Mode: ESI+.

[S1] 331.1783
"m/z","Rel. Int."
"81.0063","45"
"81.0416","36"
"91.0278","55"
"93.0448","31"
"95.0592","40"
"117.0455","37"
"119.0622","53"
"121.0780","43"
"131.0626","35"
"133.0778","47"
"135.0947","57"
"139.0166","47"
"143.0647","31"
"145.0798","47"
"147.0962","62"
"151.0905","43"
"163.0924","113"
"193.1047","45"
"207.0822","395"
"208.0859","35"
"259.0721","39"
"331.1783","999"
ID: Fragments with one fitting formula: 93.0448 C5H5N2+. No confident formula. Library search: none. Eluted at 272 s.

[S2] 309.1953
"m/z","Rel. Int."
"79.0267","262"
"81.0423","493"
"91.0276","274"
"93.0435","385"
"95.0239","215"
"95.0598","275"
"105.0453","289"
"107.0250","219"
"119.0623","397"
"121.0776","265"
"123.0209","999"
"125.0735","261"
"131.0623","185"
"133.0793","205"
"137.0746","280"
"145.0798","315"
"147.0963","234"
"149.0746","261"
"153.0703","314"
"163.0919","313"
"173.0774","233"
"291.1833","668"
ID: Losses from the precursor: H2O to 291.1833. Fragments with one fitting formula: 95.0598 C5H7N2+, 95.0239 C4H3N2O+. No confident formula. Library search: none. Eluted at 276 s.

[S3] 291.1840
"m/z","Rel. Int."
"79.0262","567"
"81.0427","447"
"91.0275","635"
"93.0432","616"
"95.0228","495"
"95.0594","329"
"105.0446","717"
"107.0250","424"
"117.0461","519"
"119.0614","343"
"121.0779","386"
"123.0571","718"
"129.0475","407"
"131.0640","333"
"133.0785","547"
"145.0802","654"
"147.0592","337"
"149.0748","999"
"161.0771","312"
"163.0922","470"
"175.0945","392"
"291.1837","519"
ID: Fragments with one fitting formula: 105.0446 C6H5N2+. No confident formula. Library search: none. Eluted at 277 s.

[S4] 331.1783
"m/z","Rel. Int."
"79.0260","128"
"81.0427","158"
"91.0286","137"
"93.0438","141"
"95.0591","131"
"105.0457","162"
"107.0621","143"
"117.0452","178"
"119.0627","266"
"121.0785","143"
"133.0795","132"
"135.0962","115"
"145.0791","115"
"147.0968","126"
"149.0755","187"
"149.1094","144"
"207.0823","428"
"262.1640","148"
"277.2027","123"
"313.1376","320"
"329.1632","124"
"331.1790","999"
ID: Fragments with one fitting formula: 117.0452 C7H5N2+, 91.0286 C5H3N2+. No confident formula. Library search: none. Eluted at 277 s.

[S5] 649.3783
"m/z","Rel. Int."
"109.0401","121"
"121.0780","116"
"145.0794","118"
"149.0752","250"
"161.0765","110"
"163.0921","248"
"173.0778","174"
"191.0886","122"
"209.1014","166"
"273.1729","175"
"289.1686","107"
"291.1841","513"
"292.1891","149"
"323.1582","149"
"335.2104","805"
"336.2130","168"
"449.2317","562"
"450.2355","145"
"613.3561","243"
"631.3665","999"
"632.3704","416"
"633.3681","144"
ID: Losses from the precursor: H2O to 631.3665, 2 H2O to 613.3561. Fragments with one fitting formula: 109.0401 C5H5N2O+. No confident formula. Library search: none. Eluted at 277 s.

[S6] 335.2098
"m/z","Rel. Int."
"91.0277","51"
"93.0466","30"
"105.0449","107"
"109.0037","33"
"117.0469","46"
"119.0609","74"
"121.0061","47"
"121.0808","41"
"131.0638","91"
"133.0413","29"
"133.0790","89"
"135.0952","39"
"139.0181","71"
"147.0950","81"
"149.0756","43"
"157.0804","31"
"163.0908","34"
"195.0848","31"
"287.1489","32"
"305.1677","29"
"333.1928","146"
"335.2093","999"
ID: Fragments with one fitting formula: 105.0449 C6H5N2+. No confident formula. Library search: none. Eluted at 278 s.

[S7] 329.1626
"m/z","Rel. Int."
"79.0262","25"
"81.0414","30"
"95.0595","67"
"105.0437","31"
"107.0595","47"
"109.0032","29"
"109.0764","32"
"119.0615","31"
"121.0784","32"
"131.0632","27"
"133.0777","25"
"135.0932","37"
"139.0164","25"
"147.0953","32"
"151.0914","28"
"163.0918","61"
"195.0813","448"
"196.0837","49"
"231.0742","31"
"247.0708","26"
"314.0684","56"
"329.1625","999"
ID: Fragments with one fitting formula: 109.0764 C6H9N2+, 107.0595 C6H7N2+, 95.0595 C5H7N2+. Ranked ion formulas (unconfirmed): C15H26N2O4P+ 0.17. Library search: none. Eluted at 281 s.

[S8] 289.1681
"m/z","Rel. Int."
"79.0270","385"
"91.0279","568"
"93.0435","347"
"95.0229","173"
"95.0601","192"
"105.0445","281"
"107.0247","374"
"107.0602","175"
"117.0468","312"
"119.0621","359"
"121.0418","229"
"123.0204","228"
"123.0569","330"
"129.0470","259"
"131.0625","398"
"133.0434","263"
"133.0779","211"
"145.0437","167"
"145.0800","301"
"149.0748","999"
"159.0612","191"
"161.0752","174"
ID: Fragments with one fitting formula: 107.0602 C6H7N2+, 105.0445 C6H5N2+, 95.0601 C5H7N2+. No confident formula. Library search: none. Eluted at 281 s.

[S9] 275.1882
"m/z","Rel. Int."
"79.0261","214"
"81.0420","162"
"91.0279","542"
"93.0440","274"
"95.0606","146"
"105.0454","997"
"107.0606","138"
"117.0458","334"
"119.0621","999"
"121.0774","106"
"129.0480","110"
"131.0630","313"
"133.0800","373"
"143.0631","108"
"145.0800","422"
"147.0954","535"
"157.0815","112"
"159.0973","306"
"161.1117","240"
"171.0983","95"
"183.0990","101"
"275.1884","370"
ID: Fragments with one fitting formula: 107.0606 C6H7N2+, 95.0606 C5H7N2+. No confident formula. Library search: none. Eluted at 281 s.

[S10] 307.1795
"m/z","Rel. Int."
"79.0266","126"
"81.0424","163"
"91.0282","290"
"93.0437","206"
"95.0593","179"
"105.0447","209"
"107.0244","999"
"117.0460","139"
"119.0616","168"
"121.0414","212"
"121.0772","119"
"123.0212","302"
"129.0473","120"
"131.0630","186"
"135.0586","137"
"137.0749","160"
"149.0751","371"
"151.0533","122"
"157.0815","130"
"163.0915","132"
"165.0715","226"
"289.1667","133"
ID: Fragments with one fitting formula: 105.0447 C6H5N2+, 91.0282 C5H3N2+. No confident formula. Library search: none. Eluted at 282 s.

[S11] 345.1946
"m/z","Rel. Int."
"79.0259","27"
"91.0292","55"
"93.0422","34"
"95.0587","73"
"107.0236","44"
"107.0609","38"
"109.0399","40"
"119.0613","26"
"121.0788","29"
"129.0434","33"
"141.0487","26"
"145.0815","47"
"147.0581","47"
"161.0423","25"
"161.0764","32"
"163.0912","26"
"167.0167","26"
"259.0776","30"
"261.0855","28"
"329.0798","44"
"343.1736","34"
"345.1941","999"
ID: Fragments with one fitting formula: 109.0399 C5H5N2O+, 91.0292 C5H3N2+. No confident formula. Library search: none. Eluted at 282 s.

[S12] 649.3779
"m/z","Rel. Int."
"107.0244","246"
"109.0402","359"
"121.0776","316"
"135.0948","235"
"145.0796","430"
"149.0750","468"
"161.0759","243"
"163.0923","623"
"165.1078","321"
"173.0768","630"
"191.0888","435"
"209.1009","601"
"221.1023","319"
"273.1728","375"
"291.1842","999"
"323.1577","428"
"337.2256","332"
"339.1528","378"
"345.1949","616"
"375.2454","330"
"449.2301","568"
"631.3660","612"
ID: Losses from the precursor: H2O to 631.3660. No confident formula. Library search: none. Eluted at 283 s.

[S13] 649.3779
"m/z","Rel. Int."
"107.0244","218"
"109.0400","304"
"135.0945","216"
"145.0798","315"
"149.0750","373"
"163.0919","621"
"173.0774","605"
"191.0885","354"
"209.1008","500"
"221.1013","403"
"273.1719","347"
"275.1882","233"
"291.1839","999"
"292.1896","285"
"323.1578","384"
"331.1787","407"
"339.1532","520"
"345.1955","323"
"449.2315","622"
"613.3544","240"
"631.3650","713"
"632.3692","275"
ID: Losses from the precursor: H2O to 631.3650, 2 H2O to 613.3544. Fragments with one fitting formula: 109.0400 C5H5N2O+. No confident formula. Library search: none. Eluted at 284 s.

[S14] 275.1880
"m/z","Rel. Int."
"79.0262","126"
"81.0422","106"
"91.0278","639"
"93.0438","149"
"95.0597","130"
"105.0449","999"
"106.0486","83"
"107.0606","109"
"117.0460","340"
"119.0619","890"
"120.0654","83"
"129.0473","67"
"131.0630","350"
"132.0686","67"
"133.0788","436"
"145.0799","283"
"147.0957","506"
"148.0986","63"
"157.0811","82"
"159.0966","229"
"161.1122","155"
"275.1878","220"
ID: Fragments with one fitting formula: 107.0606 C6H7N2+, 105.0449 C6H5N2+. No confident formula. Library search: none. Eluted at 287 s.

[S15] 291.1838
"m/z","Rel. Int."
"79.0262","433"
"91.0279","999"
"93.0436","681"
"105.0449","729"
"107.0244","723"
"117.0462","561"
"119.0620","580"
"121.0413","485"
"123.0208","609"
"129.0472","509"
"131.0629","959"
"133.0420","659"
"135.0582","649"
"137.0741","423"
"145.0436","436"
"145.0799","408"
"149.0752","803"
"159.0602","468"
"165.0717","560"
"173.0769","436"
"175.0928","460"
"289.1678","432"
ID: Fragments with one fitting formula: 105.0449 C6H5N2+. No confident formula. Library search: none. Eluted at 288 s.

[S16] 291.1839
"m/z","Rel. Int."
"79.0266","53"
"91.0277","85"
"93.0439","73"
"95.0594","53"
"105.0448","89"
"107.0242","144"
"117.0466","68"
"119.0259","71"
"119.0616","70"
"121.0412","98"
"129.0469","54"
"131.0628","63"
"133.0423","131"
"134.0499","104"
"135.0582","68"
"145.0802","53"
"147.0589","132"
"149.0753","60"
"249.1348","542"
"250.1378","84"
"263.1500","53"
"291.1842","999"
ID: Fragments with one fitting formula: 105.0448 C6H5N2+, 93.0439 C5H5N2+. No confident formula. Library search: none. Eluted at 292 s.

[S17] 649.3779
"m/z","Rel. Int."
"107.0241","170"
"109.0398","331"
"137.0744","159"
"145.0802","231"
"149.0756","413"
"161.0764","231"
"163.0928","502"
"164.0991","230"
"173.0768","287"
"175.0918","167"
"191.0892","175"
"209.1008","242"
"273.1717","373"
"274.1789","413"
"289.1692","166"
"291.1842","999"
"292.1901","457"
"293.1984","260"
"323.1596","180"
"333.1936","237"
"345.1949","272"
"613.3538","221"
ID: Losses from the precursor: 2 H2O to 613.3538. Fragments with one fitting formula: 109.0398 C5H5N2O+. No confident formula. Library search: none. Eluted at 296 s.

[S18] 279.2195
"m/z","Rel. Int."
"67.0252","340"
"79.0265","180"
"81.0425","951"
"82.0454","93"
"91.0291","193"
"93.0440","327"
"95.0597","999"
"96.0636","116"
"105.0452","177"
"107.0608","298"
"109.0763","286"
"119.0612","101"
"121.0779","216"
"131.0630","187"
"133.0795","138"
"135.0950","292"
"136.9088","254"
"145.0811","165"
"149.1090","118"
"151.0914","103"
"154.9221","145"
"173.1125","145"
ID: Fragments with one fitting formula: 109.0763 C6H9N2+, 107.0608 C6H7N2+, 105.0452 C6H5N2+, 91.0291 C5H3N2+. No confident formula. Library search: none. Eluted at 297 s.

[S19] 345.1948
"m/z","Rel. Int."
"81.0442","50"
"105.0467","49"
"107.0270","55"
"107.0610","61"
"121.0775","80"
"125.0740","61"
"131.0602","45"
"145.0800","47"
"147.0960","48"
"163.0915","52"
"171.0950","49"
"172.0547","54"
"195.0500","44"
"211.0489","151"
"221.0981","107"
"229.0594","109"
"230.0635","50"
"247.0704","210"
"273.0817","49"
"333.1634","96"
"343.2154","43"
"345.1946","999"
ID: Fragments with one fitting formula: 131.0602 C8H7N2+, 81.0442 C4H5N2+. No confident formula. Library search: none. Eluted at 300 s.

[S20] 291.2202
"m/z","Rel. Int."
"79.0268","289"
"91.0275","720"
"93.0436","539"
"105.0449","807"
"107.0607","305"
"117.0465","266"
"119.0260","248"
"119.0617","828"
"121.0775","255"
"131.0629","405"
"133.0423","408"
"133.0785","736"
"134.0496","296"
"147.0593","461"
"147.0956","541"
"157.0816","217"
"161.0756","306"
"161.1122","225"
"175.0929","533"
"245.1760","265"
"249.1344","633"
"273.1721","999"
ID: Fragments with one fitting formula: 107.0607 C6H7N2+. No confident formula. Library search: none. Eluted at 306 s.

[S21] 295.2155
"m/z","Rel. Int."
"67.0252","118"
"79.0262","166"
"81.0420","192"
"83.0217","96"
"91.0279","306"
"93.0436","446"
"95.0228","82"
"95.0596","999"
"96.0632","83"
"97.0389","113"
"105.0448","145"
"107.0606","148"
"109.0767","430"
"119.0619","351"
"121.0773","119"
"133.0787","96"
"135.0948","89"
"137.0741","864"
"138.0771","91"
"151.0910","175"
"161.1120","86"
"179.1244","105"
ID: Fragments with one fitting formula: 109.0767 C6H9N2+, 107.0606 C6H7N2+, 105.0448 C6H5N2+, 95.0596 C5H7N2+. No confident formula. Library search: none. Eluted at 308 s.

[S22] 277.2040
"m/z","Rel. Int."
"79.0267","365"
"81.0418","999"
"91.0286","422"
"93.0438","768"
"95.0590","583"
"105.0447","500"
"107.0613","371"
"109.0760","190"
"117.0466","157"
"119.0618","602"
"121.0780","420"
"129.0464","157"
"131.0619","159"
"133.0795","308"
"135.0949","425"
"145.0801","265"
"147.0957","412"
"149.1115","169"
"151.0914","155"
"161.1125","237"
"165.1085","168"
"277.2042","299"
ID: Fragments with one fitting formula: 109.0760 C6H9N2+, 105.0447 C6H5N2+. No confident formula. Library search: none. Eluted at 309 s.

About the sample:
Sample origin: Cantharellus subalbidus
Acquired on: impact HD
Study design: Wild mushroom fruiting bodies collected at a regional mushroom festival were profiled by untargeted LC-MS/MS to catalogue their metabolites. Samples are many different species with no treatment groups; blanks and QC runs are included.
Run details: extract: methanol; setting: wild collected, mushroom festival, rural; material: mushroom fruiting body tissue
Title: Mount Pisgah Mushrooms 2019 Samples
Repository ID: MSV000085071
